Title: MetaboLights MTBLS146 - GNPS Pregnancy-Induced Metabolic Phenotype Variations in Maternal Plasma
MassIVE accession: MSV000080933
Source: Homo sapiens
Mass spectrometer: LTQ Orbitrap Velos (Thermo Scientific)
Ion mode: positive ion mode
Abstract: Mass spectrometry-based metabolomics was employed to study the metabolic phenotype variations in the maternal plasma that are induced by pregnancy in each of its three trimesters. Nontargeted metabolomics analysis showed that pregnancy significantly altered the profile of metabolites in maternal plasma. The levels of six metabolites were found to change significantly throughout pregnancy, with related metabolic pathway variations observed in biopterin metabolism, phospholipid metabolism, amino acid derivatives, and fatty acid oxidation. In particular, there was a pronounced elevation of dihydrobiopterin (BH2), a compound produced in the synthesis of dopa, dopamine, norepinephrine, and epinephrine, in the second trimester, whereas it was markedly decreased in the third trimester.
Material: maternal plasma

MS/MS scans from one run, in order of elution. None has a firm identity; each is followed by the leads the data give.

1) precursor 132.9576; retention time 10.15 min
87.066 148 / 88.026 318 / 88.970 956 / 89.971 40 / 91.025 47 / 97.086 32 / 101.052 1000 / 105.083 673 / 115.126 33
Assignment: Likely inorganic or metal-containing ion. This scan alone may not settle the call. Confidence 0.76.

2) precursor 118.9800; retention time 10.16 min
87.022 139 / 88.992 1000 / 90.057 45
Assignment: Likely inorganic or metal-containing ion. This scan alone may not settle the call. Confidence 0.78.

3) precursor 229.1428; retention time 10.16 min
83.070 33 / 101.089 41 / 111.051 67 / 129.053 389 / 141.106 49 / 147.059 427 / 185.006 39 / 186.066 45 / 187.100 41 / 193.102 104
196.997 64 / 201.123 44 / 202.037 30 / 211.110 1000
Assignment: The ion is C12H21O4+. This scan alone may not settle the call. Much of the strong signal is not assigned to this ion.

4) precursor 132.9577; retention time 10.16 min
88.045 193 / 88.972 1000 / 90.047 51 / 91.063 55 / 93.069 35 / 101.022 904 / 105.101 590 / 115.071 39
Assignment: Likely inorganic or metal-containing ion. This scan alone may not settle the call. Confidence 0.73.

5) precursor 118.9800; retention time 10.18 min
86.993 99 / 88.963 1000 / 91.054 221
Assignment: Likely inorganic or metal-containing ion. This scan alone may not settle the call. Confidence 0.78.

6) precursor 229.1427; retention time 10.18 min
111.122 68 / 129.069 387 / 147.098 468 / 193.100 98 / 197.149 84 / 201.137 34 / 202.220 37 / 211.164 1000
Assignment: Ion formula probably C12H21O4+. This scan alone may not settle the call. Much of the strong signal is not assigned to this ion.

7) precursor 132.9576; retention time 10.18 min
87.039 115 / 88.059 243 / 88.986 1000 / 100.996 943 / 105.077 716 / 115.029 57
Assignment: Likely inorganic or metal-containing ion. This scan alone may not settle the call. Confidence 0.74.

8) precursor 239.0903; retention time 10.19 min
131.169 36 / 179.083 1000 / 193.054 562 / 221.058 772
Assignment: Ion formula probably C12H15O5+. This scan alone may not settle the call. Much of the strong signal is not assigned to this ion.

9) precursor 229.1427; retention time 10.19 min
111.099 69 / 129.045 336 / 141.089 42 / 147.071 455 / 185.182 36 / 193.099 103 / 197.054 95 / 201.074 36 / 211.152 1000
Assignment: The ion is C12H21O4+. This scan alone may not settle the call. Much of the strong signal is not assigned to this ion.

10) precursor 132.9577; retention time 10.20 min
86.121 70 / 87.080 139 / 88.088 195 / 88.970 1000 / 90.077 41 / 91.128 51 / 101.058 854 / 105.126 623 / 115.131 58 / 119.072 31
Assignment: Likely inorganic or metal-containing ion. This scan alone may not settle the call. Confidence 0.75.

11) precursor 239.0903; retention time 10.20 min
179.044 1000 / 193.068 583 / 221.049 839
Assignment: Ion formula probably C12H15O5+. This scan alone may not settle the call. Much of the strong signal is not assigned to this ion.

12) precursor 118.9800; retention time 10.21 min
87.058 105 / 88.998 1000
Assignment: Likely inorganic or metal-containing ion. This scan alone may not settle the call. Confidence 0.78.

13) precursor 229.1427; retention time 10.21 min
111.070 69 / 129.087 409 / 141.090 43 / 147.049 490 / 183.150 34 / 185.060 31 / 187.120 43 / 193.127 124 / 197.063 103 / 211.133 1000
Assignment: Ion formula probably C12H21O4+. Much of the strong signal is not assigned to this ion.

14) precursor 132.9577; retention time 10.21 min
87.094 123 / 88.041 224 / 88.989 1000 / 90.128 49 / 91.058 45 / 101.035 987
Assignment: Likely inorganic or metal-containing ion. This scan alone may not settle the call. Confidence 0.67.

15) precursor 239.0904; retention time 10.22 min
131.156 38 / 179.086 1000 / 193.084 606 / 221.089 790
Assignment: Ion formula probably C12H15O5+. This scan alone may not settle the call. Much of the strong signal is not assigned to this ion.

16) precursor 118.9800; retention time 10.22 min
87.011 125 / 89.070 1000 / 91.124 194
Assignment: Likely inorganic or metal-containing ion. This scan alone may not settle the call. Confidence 0.78.

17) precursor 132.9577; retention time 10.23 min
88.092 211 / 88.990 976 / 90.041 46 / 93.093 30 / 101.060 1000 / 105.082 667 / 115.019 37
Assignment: Likely inorganic or metal-containing ion. This scan alone may not settle the call. Confidence 0.72.

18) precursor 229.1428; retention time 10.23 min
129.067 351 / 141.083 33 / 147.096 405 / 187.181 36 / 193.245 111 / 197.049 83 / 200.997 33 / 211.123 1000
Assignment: Ion formula probably C12H21O4+. This scan alone may not settle the call. Much of the strong signal is not assigned to this ion.

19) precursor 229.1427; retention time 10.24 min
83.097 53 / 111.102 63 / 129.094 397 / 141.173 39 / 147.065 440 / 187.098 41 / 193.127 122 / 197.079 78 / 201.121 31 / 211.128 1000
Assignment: Ion formula probably C12H21O4+. This scan alone may not settle the call. Much of the strong signal is not assigned to this ion.
